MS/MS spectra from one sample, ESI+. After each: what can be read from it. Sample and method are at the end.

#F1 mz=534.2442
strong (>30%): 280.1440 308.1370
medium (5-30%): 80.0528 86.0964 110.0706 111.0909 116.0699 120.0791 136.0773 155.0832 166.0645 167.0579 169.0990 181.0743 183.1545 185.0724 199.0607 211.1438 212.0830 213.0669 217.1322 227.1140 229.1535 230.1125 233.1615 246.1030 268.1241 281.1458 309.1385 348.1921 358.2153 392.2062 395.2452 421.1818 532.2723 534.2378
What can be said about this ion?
Low-mass fragments fit 116.0699 C5H10NO2+, 86.0964 C5H12N+. Commonly read as 86.0964 (leucine or isoleucine immonium), though other structures fit. No confident formula. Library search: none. RT = 4.7 min

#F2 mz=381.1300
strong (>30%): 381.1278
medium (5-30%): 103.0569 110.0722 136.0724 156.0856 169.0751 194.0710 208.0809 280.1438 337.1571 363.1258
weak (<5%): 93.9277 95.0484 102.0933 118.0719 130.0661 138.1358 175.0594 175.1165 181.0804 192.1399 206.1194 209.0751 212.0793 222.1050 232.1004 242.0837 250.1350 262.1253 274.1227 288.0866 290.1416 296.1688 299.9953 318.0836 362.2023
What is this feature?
Composition C20H22NaO6+; not identified further. Another ion of the same compound would help confirm this. RT = 4.8 min

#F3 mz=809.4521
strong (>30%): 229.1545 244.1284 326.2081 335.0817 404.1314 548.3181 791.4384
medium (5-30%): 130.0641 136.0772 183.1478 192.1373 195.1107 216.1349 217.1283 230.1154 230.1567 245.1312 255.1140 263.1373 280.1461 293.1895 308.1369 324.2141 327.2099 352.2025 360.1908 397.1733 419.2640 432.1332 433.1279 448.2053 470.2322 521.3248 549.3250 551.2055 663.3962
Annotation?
Mass differences fit H2O to 791.4384, C6H10O4 to 663.3962. No confident formula. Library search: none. RT = 4.8 min

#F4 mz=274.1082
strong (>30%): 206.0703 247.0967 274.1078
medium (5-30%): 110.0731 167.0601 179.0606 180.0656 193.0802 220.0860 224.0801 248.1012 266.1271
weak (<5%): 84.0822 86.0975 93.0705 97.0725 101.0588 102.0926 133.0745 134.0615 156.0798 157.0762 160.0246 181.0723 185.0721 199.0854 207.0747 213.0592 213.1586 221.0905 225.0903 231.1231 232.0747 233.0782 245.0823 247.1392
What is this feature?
C16H12N5+; most likely C16H11N5 as [M+H]+. No structure assigned. Confidence 0.77. RT = 4.8 min.
Peak formulas, by exact mass: 167.0601 C11H7N2+; 179.0606 C12H7N2+ (loss of C4H5N3); 206.0703 C13H8N3+ (loss of C3H4N2); 220.0860 C14H10N3+ (loss of C2H2N2); 245.0823 C15H9N4+ (loss of CH3N); 247.0967 C15H11N4+ (loss of HCN); 274.1078 C16H12N5+ (precursor)
Chance of each structure for C16H11N5 [M+H]+: Cc1cc(-n2ccnc2)n2c(nc3ccccc32)c1C#N, p=0.14; something else, p=0.86

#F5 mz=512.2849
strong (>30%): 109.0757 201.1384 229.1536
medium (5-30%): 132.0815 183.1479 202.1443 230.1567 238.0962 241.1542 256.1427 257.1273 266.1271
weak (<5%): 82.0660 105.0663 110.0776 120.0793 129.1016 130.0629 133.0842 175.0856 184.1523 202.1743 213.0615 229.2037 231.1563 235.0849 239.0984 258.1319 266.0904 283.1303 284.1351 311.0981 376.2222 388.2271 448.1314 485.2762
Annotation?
C27H38N5O5+; most likely C27H37N5O5 as [M+H]+. No structure assigned. Confidence 0.74. RT = 4.9 min.
Peak formulas, by exact mass: 109.0757 C6H9N2+; 129.1016 C6H13N2O+; 132.0815 C9H10N+; 201.1384 C13H17N2+; 229.1536 C11H21N2O3+; 241.1542 C12H21N2O3+

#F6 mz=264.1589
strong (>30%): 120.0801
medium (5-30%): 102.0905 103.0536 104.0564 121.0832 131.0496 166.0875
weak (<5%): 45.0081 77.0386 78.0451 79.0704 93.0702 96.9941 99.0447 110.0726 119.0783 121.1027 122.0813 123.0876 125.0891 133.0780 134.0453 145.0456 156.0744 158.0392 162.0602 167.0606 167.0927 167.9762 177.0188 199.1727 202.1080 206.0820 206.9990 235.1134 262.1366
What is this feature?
Tentatively 2-(4-methylpentanoylamino)-3-phenylpropanoic acid, CC(C)CCC(=O)NC(Cc1ccccc1)C(=O)O or a related isomer (C15H21NO3, [M+H]+). Likely class: Carboxylic acids and derivatives. Confidence 0.52. RT = 4.9 min.
Peak formulas, by exact mass: 93.0702 C7H9+; 102.0905 C5H12NO+; 103.0536 C8H7+; 120.0801 C8H10N+; 122.0813 C4H12NO3+; 131.0496 C9H7O+; 166.0875 C9H12NO2+ (loss of C6H10O)

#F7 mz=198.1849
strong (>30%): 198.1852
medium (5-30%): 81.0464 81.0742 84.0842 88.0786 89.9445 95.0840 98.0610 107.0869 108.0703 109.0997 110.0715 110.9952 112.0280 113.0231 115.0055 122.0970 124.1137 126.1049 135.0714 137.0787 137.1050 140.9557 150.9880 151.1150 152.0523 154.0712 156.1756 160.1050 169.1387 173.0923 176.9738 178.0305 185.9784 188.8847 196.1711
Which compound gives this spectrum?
Tentative composition C12H24NO+. RT = 4.9 min

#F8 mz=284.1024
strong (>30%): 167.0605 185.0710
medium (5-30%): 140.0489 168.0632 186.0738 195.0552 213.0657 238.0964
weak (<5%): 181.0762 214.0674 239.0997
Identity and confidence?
Tentatively 2-(9H-pyrido[3,4-b]indole-3-carbonylamino)propanoic acid, CC(NC(=O)c1cc2c(cn1)[nH]c1ccccc12)C(=O)O (C15H13N3O3, [M+H]+). Likely class: Indoles and derivatives. Confidence 0.51. RT = 4.9 min.
Peak formulas, by exact mass: 140.0489 C10H6N+; 167.0605 C11H7N2+; 185.0710 C11H9N2O+ (loss of C4H5NO2); 195.0552 C12H7N2O+ (loss of C3H7NO2); 213.0657 C12H9N2O2+ (loss of C3H5NO); 238.0964 C14H12N3O+ (loss of CH2O2)
Chance of each structure for C15H13N3O3 [M+H]+: 2-(9H-pyrido[3,4-b]indole-3-carbonylamino)propanoic acid, CC(NC(=O)c1cc2c(cn1)[nH]c1ccccc12)C(=O)O, p=0.51; CC(NC(=O)c1nccc2c1[nH]c1ccccc12)C(=O)O (in silico), p=0.08; something else, p=0.41

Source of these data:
Source given for the study: environmental samples
MS platform: maXis
Preparation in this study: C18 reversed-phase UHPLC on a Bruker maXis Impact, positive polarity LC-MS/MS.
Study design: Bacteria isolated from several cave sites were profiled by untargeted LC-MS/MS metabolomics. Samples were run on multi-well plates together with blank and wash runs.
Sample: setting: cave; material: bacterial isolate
Dataset: Cave Bacteria Metabolic Profiling
Keywords: Cave Bacteria
